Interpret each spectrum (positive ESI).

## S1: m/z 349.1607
# 70-100%
174.113 [C8H16NO3+ (loss of C6H9NO5)], 176.092 [C7H14NO4+ (loss of C7H11NO4)]
# 30-70%
126.055 [C6H8NO2+], 138.055 [C7H8NO2+]
# 10-30%
84.045 [C4H6NO+], 85.029 [C4H5O2+], 98.061 [C5H8NO+], 102.056 [C4H8NO2+], 111.045 [C6H7O2+], 128.072 [C6H10NO2+], 135.044 [C8H7O2+], 144.066 [C6H10NO3+], 152.071 [C8H10NO2+ (loss of C6H15NO6)], 168.066 [C8H10NO3+ (loss of C6H15NO5)], 194.082, 195.065, 204.087 [C8H14NO5+ (loss of C6H11NO3)], 331.154
Annotation: Ion formula probably C14H25N2O8+. Confidence 0.71. RT = 128 s

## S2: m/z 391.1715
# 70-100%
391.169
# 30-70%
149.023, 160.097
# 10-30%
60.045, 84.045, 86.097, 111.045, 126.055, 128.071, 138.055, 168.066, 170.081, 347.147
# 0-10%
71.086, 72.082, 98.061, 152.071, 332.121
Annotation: Candidate ion formulas, none certain: C16H27N2O9+ (score 0.62, explains 100%). Assuming C16H27N2O9+: assigned ions: 347.147 C14H23N2O8+, 170.081 C8H12NO3+, 168.066 C8H10NO3+, 160.097 C7H14NO3+, 152.071 C8H10NO2+, 149.023 C8H5O3+, 138.055 C7H8NO2+, 128.071 C6H10NO2+, 126.055 C6H8NO2+, 111.045 C6H7O2+, 98.061 C5H8NO+, 86.097 C5H12N+, 84.045 C4H6NO+, 72.082 C4H10N+, 71.086 C5H11+, 60.045 C2H6NO+. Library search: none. RT = 125 s

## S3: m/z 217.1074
# 70-100%
155.070 [C8H11O3+ (loss of C2H6O2)], 173.081 [C8H13O4+ (loss of C2H4O)]
# 30-70%
111.045 [C6H7O2+ (loss of C4H10O3)], 126.055, 129.055 [C6H9O3+ (loss of C4H8O2)], 217.108 [C10H17O5+ (precursor)]
# 10-30%
55.055 [C4H7+ (loss of C6H10O5)], 83.050 [C5H7O+ (loss of C5H10O4)], 84.045, 89.060 [C4H9O2+ (loss of C6H8O3)], 101.060 [C5H9O2+ (loss of C5H8O3)], 138.055
# 0-10%
69.034 [C4H5O+ (loss of C6H12O4)], 98.061, 99.045 [C5H7O2+ (loss of C5H10O3)], 140.070, 168.066, 199.097 [C10H15O4+ (loss of H2O)]
Annotation: [M+H]+ of C10H16O5; a weak lead is Lactone G (AA-DEG), O=C1CCCCC(=O)OCCOCCO1 or something close to it. Confidence 0.59. RT = 126 s.
Possible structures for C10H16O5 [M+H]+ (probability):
  Lactone G (AA-DEG), O=C1CCCCC(=O)OCCOCCO1: 0.39
  other: 0.61

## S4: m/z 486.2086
# 70-100%
223.108 [C11H15N2O3+]
# 30-70%
468.199 [C21H30N3O9+ (loss of H2O)], 486.210 [C21H32N3O10+ (precursor)]
# 10-30%
163.086 [C9H11N2O+], 241.118 [C11H17N2O4+], 259.129 [C11H19N2O5+]
# 0-10%
85.029 [C4H5O2+], 126.055 [C6H8NO2+], 138.055 [C7H8NO2+], 149.071 [C8H9N2O+], 208.084, 209.091, 224.112, 227.103 [C10H15N2O4+], 386.194 [C17H28N3O7+ (loss of C4H4O3)], 450.190 [C21H28N3O8+ (loss of 2 H2O)], 453.177, 469.202
Annotation: Ion formula probably C21H32N3O10+. Confidence 0.59. RT = 127 s

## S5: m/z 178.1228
# 70-100%
178.123 [C11H16NO+ (precursor)]
# 0-10%
79.055 [C6H7+ (loss of C5H9NO)], 85.029, 91.055 [C7H7+ (loss of C4H9NO)], 95.050 [C6H7O+ (loss of C5H9N)], 105.071 [C8H9+ (loss of C3H7NO)], 107.086 [C8H11+ (loss of C3H5NO)], 119.049 [C8H7O+ (loss of C3H9N)], 120.081 [C8H10N+ (loss of C3H6O)], 121.089, 133.065 [C9H9O+ (loss of C2H7N)], 133.101, 134.097 [C9H12N+ (loss of C2H4O)], 150.091 [C9H12NO+ (loss of C2H4)], 151.076, 155.975, 160.111, 161.096 [C11H13O+ (loss of NH3)]
Annotation: Likely formula C11H15NO ([M+H]+, ion C11H16NO+). Confidence 0.77. RT = 125 s

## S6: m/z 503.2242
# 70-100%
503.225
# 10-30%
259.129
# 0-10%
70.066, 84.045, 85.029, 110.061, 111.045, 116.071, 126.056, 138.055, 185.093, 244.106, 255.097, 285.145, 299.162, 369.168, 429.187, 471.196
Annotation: By mass alone: 126.056 C6H8NO2+, 116.071 C5H10NO2+, 111.045 C6H7O2+, 110.061 C6H8NO+, 85.029 C4H5O2+, 84.045 C4H6NO+, 70.066 C4H8N+. Possible markers: 84.045 (glutamate or glutamine fragment), 70.066 (proline immonium). Candidate ion formulas, none certain: C22H35N2O11+ (score 0.40, explains 96%). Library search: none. RT = 125 s

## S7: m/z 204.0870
# 70-100%
84.045 [C4H6NO+ (loss of C4H8O4)], 126.055 [C6H8NO2+ (loss of C2H6O3)], 138.055 [C7H8NO2+ (loss of CH6O3)]
# 30-70%
144.066 [C6H10NO3+ (loss of C2H4O2)]
# 10-30%
60.045 [C2H6NO+ (loss of C6H8O4)], 72.082 [C4H10N+ (loss of C4H4O5)], 83.050 [C5H7O+ (loss of C3H7NO4)], 96.045 [C5H6NO+ (loss of C3H8O4)], 97.029 [C5H5O2+ (loss of C3H9NO3)], 98.061 [C5H8NO+ (loss of C3H6O4)], 99.045 [C5H7O2+ (loss of C3H7NO3)], 111.045 [C6H7O2+ (loss of C2H7NO3)], 148.062 [C5H10NO4+ (loss of C3H4O)], 149.023, 168.066 [C8H10NO3+ (loss of 2 H2O)], 186.077 [C8H12NO4+ (loss of H2O)], 204.086 [C8H14NO5+ (precursor)]
# 0-10%
85.029 [C4H5O2+ (loss of C4H9NO3)]
Annotation: Likely N-acetylglucosamine, CC(=O)NC1C(O)OC(CO)C(O)C1O or a close isomer (C8H15NO6, [M+H-H2O]+). Confidence 0.75. RT = 125 s.
Possible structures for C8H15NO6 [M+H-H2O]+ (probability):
  N-acetylglucosamine, CC(=O)NC1C(O)OC(CO)C(O)C1O: 0.44
  N-Acetyl-D-Mannosamine, CC(=O)NC(C=O)C(O)C(O)C(O)CO: 0.05
  other: 0.51

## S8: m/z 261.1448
# 70-100%
152.071 [C8H10NO2+ (loss of C3H11NO3)], 214.107 [C10H16NO4+ (loss of CH5NO)]
# 30-70%
154.086 [C8H12NO2+ (loss of C3H9NO3)], 160.097 [C7H14NO3+ (loss of C4H7NO2)], 182.081 [C9H12NO3+ (loss of C2H9NO2)], 224.092
# 10-30%
86.097 [C5H12N+ (loss of C6H9NO5)], 98.061 [C5H8NO+ (loss of C6H13NO4)], 100.076 [C5H10NO+ (loss of C6H11NO4)], 122.060 [C7H8NO+ (loss of C4H13NO4)], 136.076 [C8H10NO+ (loss of C3H11NO4)], 153.074, 164.071 [C9H10NO2+ (loss of C2H11NO3)], 186.076 [C8H12NO4+ (loss of C3H9NO)], 200.092 [C9H14NO4+ (loss of C2H7NO)], 212.092 [C10H14NO4+ (loss of CH7NO)], 215.111, 243.134 [C11H19N2O4+ (loss of H2O)]
Annotation: Ion formula probably C11H21N2O5+. Confidence 0.82. RT = 125 s

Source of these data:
Source given for the study: environmental samples
Material: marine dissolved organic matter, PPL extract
Method: laboratory 12
Extract: PPL solid-phase extraction
Study: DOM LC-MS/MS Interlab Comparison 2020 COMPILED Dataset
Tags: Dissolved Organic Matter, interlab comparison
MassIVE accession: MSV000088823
